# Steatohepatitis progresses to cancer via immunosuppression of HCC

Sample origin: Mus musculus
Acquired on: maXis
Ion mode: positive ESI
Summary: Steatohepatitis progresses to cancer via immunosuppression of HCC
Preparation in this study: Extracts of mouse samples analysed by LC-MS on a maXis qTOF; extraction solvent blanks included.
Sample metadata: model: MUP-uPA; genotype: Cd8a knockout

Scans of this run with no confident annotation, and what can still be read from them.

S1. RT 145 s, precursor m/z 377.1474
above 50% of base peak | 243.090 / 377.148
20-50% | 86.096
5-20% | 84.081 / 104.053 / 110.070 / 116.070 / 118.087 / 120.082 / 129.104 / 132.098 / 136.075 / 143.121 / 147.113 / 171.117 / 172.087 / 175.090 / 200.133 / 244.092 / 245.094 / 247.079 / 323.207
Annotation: [M+H]+ of C17H20N4O6; best candidate, uncertain: Riboflavin, Cc1cc2nc3c(=O)[nH]c(=O)nc-3n(CC(O)C(O)C(O)CO)c2cc1C. Class: Pteridines and derivatives. Estimated probability 0.56.
Possible structures for C17H20N4O6 [M+H]+ (probability): 0.56 Riboflavin, Cc1cc2nc3c(=O)[nH]c(=O)nc-3n(CC(O)C(O)C(O)CO)c2cc1C | 0.08 Cc1ccc2c(nc3c(=O)[nH]c(=O)nc-3n2CC(O)C(O)C(O)CO)c1C | 0.36 not listed

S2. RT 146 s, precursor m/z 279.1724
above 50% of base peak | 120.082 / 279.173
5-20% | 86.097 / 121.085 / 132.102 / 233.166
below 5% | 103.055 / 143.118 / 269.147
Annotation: Tentatively H-Phe-Leu-OH, CC(C)CC(NC(=O)C(N)Cc1ccccc1)C(=O)O or a related isomer (C15H22N2O3, [M+H]+). Estimated probability 0.54.

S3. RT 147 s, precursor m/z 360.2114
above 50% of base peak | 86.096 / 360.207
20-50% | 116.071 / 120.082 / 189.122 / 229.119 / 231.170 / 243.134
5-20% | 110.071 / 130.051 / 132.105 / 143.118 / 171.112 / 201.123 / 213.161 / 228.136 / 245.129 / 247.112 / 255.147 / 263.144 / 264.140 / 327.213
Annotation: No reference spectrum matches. No formula scored well. Mass differences fit C5H7NO3 to 231.170. Small ions: 116.071 C5H10NO2+, 86.096 C5H12N+. Often a marker: 86.096 (leucine or isoleucine immonium); isomers are possible.

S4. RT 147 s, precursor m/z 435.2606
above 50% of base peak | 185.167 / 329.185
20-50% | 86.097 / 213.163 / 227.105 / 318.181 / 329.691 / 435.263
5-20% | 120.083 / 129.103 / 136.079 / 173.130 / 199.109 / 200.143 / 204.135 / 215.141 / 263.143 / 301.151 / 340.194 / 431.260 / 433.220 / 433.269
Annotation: Tentative composition C22H35N4O5+. This scan alone may not settle the call. Estimated probability 0.63.

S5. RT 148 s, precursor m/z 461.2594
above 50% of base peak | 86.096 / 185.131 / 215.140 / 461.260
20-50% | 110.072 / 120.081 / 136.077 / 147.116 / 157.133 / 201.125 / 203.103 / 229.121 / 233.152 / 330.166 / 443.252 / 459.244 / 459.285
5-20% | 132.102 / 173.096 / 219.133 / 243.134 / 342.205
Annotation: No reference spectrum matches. No formula scored well. Mass differences fit H2O to 443.252. Small ions: 86.096 C5H12N+. Often a marker: 86.096 (leucine or isoleucine immonium); isomers are possible.

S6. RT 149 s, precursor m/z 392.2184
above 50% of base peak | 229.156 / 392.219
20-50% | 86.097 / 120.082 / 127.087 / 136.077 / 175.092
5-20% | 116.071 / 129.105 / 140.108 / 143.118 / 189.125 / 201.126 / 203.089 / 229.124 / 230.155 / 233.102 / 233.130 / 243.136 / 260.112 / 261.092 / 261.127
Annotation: C20H30N3O5+; most likely C20H29N3O5 as [M+H]+. No structure assigned. This scan alone may not settle the call. Estimated probability 0.74.
Possible structures for C20H29N3O5 [M+H]+ (probability): 0.06 Tyr-Pro-Ile, CCC(C)C(NC(=O)C1CCCN1C(=O)C(N)Cc1ccc(O)cc1)C(=O)O | 0.05 Tyr-Pro-Leu, CC(C)CC(NC(=O)C1CCCN1C(=O)C(N)Cc1ccc(O)cc1)C(=O)O | 0.89 not listed

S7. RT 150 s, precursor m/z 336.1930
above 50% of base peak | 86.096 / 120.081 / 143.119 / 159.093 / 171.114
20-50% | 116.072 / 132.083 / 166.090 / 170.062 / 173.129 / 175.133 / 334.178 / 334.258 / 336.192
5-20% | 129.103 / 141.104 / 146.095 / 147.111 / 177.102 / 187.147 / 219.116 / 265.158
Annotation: Tentative composition C17H26N3O4+. Estimated probability 0.56.
Possible structures for C17H25N3O4 [M+H]+ (probability): 0.22 Gly-Leu-Phe, CC(C)CC(NC(=O)CN)C(=O)NC(Cc1ccccc1)C(=O)O | 0.09 Leu-Gly-Phe, CC(C)CC(N)C(=O)NCC(=O)NC(Cc1ccccc1)C(=O)O | 0.06 Ile-Gly-Phe, CCC(C)C(N)C(=O)NCC(=O)NC(Cc1ccccc1)C(=O)O | 0.03 Gly-Ile-Phe, CCC(C)C(NC(=O)CN)C(=O)NC(Cc1ccccc1)C(=O)O | 0.60 not listed

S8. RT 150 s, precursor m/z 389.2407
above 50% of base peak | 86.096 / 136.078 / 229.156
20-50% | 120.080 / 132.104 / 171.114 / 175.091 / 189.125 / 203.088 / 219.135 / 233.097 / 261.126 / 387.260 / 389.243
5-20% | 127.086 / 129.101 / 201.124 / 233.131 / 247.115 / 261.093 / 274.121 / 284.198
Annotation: Tentative composition C17H33N4O6+. Estimated probability 0.51.

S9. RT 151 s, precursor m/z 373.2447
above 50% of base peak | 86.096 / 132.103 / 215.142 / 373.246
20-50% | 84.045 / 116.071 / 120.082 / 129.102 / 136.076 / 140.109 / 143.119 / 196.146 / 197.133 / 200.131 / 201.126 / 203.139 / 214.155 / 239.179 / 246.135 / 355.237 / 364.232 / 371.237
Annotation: Tentative composition C17H33N4O5+. This scan alone may not settle the call. Estimated probability 0.84.
Possible structures for C17H32N4O5 [M+H]+ (probability): 0.05 Leu-Gln-Leu, CC(C)CC(N)C(=O)NC(CCC(N)=O)C(=O)NC(CC(C)C)C(=O)O | 0.05 Ile-Gln-Ile, CCC(C)C(N)C(=O)NC(CCC(N)=O)C(=O)NC(C(=O)O)C(C)CC | 0.04 Gln-Ile-Leu, CCC(C)C(NC(=O)C(N)CCC(N)=O)C(=O)NC(CC(C)C)C(=O)O | 0.04 Leu-Gln-Ile, CCC(C)C(NC(=O)C(CCC(N)=O)NC(=O)C(N)CC(C)C)C(=O)O | 0.04 Ile-Gln-Leu, CCC(C)C(N)C(=O)NC(CCC(N)=O)C(=O)NC(CC(C)C)C(=O)O | 0.78 not listed

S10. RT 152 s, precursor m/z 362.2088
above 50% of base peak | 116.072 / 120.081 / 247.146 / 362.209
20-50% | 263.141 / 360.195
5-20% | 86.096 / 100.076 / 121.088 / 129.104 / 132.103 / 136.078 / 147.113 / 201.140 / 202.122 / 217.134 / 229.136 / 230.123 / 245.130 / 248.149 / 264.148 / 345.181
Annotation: Tentatively Val-Phe-Pro, CC(C)C(N)C(=O)NC(Cc1ccccc1)C(=O)N1CCCC1C(=O)O or a related isomer (C19H27N3O4, [M+H]+). Class: Carboxylic acids and derivatives. Estimated probability 0.51.

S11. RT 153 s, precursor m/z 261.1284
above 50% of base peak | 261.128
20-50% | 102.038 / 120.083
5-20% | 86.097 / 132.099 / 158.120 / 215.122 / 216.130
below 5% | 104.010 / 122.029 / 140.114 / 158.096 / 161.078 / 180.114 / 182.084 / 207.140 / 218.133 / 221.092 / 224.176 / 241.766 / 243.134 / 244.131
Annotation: C11H21N2O3S+; most likely C11H20N2O3S as [M+H]+. No structure assigned. This scan alone may not settle the call. Estimated probability 0.73.

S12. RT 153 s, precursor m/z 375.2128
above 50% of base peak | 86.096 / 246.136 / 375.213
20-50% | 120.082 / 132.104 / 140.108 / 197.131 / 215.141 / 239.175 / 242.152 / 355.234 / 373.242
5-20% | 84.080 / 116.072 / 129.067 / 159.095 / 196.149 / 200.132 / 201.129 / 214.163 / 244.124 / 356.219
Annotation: Tentative composition C17H31N2O7+. This scan alone may not settle the call. Estimated probability 0.76.

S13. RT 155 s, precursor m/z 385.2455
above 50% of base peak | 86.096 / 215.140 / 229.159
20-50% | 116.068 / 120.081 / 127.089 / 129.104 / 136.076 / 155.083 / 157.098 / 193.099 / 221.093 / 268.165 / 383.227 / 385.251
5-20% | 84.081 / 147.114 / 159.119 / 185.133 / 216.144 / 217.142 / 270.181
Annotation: C18H33N4O5+; most likely C18H32N4O5 as [M+H]+. No structure assigned. Estimated probability 0.87.

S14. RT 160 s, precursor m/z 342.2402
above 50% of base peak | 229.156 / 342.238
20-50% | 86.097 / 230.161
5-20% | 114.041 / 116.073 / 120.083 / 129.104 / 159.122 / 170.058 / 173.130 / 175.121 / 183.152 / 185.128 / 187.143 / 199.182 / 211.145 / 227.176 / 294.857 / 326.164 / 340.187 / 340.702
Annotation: [M+H]+ of C17H31N3O4; probably diprotin A, CCC(C)C(N)C(=O)N1CCCC1C(=O)NC(C(=O)O)C(C)CC or a near isomer. Class: Carboxylic acids and derivatives. Estimated probability 0.88.
Possible structures for C17H31N3O4 [M+H]+ (probability): 0.31 diprotin A, CCC(C)C(N)C(=O)N1CCCC1C(=O)NC(C(=O)O)C(C)CC | 0.06 Leu-Pro-Ile, CCC(C)C(NC(=O)C1CCCN1C(=O)C(N)CC(C)C)C(=O)O | 0.04 Ile-Pro-Leu, CCC(C)C(N)C(=O)N1CCCC1C(=O)NC(CC(C)C)C(=O)O | 0.03 Leu-Pro-Leu, CC(C)CC(N)C(=O)N1CCCC1C(=O)NC(CC(C)C)C(=O)O | 0.56 not listed

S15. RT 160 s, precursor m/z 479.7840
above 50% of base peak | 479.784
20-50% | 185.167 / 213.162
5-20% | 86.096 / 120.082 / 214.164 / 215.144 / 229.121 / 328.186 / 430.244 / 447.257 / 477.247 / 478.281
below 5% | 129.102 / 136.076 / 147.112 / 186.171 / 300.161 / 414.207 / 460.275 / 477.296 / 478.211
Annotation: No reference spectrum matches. No formula scored well. Small ions: 147.112 C6H15N2O2+, 86.096 C5H12N+. Often a marker: 86.096 (leucine or isoleucine immonium); isomers are possible.

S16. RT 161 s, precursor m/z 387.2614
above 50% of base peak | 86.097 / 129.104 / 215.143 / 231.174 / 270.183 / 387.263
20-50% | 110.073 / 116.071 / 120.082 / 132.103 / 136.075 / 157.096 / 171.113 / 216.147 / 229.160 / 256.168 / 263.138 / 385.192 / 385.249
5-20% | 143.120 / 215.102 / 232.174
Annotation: C18H35N4O5+; most likely C18H34N4O5 as [M+H]+. No structure assigned. Estimated probability 0.89.

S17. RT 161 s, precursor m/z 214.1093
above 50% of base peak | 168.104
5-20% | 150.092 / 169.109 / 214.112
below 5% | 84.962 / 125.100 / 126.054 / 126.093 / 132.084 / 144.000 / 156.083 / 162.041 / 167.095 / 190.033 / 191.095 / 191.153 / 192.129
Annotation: C10H16NO4+; most likely C10H15NO4 as [M+H]+. No structure assigned. Class: Carboxylic acids and derivatives. Estimated probability 0.81.
Possible structures for C10H15NO4 [M+H]+ (probability): 0.10 kainic acid, C=C(C)C1CNC(C(=O)O)C1CC(=O)O | 0.03 CC1(C)OC(=O)CC2C(C(=O)O)NCC21 | 0.87 not listed

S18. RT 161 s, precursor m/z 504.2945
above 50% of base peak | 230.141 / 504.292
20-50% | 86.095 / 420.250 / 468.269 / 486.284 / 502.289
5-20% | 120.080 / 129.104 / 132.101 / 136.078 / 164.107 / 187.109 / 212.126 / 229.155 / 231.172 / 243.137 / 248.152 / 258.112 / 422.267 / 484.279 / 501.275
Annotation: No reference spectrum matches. No formula scored well. Mass differences fit H2O to 486.284. Small ions: 86.095 C5H12N+. Often a marker: 86.095 (leucine or isoleucine immonium); isomers are possible.

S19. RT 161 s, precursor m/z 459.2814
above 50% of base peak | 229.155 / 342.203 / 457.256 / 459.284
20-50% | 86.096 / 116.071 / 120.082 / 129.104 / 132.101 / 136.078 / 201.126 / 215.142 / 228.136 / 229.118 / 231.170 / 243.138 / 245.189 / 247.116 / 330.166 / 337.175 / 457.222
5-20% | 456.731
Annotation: Tentative composition C21H39N4O7+. This scan alone may not settle the call. Estimated probability 0.75.

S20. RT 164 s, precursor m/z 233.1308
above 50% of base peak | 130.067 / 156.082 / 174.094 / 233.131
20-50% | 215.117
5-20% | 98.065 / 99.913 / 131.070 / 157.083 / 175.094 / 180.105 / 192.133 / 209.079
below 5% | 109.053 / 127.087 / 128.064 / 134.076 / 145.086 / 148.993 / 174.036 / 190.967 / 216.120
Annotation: [M+H]+ of C13H16N2O2; best candidate, uncertain: N-acetyl-l-tryptophanol, CC(=O)NC(CO)Cc1c[nH]c2ccccc12. Class: Indoles and derivatives. Estimated probability 0.59.
Possible structures for C13H16N2O2 [M+H]+ (probability): 0.59 N-acetyl-l-tryptophanol, CC(=O)NC(CO)Cc1c[nH]c2ccccc12 | 0.41 not listed

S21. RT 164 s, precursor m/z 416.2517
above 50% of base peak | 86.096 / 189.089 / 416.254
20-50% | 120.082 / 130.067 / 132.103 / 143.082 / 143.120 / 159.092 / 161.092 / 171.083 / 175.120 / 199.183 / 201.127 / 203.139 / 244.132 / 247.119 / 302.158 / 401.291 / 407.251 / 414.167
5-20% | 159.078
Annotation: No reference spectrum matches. No formula scored well. Small ions: 86.096 C5H12N+. Often a marker: 86.096 (leucine or isoleucine immonium); isomers are possible.

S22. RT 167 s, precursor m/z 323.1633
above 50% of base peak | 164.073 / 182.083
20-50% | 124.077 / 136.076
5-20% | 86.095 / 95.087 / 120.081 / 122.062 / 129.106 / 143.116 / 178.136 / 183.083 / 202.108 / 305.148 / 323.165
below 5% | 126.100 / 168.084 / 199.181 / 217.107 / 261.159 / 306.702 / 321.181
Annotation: Tentative composition C16H23N2O5+. Estimated probability 0.51.
